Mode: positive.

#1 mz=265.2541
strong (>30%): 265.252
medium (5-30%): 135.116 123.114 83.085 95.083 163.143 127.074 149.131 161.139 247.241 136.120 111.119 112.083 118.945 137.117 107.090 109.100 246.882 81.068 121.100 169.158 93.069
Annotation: Composition C18H33O+; not identified further. Possibly formed in the source. Retention time: 583 s.

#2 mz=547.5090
strong (>30%): 529.495 [C36H65O2+] 530.505 [C36H66O2+•]
medium (5-30%): 547.504 [C36H67O3+ precursor] 265.258 95.086 [C7H11+] 135.120 109.101 [C8H13+] 151.149 [C11H19+] 176.153 528.456 195.176 [C13H23O+] 81.066 305.775 531.511 147.117 [C11H15+] 233.156 109.065 [C7H9O+] 179.181 [C13H23+] 211.057 205.166 111.117 [C8H15+] 113.135
Annotation: Best ion formula, uncertain: C36H67O3+. Retention time: 585 s.

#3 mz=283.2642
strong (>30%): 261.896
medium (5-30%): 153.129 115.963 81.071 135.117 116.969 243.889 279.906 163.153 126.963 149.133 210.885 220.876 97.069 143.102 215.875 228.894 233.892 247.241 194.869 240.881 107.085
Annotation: Best ion formula, uncertain: C18H35O2+. Possibly formed in the source. Some main peaks are unassigned, so the spectrum may be mixed. Retention time: 583 s.

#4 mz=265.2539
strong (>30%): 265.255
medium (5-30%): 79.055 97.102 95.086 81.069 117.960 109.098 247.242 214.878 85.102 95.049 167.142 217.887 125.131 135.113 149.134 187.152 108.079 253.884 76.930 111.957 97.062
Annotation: Composition C18H33O+; not identified further. Possibly formed in the source. Retention time: 580 s.

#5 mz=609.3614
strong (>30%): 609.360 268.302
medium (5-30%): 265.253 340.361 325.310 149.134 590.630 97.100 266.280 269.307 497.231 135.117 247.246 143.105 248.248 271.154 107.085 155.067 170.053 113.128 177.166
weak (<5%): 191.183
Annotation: By mass alone: 149.134 C11H17+. No confident formula. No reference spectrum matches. Retention time: 585 s.

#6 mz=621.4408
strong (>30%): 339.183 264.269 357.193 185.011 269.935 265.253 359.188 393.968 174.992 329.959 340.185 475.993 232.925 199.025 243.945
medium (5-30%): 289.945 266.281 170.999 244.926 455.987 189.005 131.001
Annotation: No confident formula. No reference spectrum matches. Retention time: 584 s.

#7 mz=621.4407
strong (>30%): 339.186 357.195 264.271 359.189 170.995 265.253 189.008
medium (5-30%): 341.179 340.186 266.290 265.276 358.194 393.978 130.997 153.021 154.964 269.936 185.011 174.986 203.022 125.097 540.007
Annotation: By mass alone: 125.097 C8H13O+. No confident formula. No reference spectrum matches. Retention time: 586 s.

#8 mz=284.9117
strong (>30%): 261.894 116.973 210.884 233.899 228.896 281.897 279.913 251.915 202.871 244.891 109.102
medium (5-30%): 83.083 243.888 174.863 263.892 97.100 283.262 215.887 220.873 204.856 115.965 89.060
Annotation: Likely inorganic or metal-containing ion. A better scan would help confirm this. Retention time: 580 s.

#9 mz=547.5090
strong (>30%): 529.501 [C36H65O2+] 95.084 [C7H11+] 530.506 265.252 [C18H33O+]
medium (5-30%): 111.116 [C8H15+] 97.099 109.099 545.363 257.223 181.194 531.499 121.105 96.088 97.064 [C6H9O+] 529.429 540.017 245.225 137.096 [C9H13O+] 227.924 377.259 383.029 123.113
Annotation: Best ion formula, uncertain: C36H67O3+. Retention time: 586 s.

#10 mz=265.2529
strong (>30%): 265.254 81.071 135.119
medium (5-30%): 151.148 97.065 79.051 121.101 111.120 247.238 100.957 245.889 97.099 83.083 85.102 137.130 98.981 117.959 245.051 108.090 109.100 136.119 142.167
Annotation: Composition C18H33O+; not identified further. Possibly formed in the source. Retention time: 582 s.

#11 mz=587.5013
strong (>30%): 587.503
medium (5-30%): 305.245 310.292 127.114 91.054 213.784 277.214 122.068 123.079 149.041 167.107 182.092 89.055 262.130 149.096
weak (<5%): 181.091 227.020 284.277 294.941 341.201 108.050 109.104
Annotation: Best ion formula, uncertain: C38H67O4+. A better scan would help confirm this. Retention time: 588 s.

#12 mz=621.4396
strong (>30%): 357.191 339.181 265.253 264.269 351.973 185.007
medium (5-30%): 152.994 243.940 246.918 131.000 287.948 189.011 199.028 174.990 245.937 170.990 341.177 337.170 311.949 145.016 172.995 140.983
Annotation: No confident formula. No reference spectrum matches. Retention time: 585 s.

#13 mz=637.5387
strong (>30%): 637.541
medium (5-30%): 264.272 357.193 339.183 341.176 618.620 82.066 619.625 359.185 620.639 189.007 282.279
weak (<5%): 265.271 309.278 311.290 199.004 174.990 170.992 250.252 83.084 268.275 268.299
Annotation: By mass alone: 82.066 C5H8N+. No confident formula. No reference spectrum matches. Retention time: 582 s.

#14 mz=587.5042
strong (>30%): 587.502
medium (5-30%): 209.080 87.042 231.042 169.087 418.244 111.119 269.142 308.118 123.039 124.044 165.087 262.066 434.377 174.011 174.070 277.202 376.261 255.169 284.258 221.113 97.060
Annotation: Best ion formula, uncertain: C38H67O4+. A better scan would help confirm this. Retention time: 585 s.

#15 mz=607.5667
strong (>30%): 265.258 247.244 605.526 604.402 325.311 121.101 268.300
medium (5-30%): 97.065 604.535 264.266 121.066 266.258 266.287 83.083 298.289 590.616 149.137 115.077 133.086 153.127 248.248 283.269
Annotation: Best ion formula, uncertain: C39H75O4+. Some main peaks are unassigned, so the spectrum may be mixed. Retention time: 580 s.

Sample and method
Instrument: maXis
Sample: run type: blank
Data set: CMI - UVA Fecal Metabolomics 10.11.2018
Keywords: CMI, GNPS, Fecal, Metabolomics
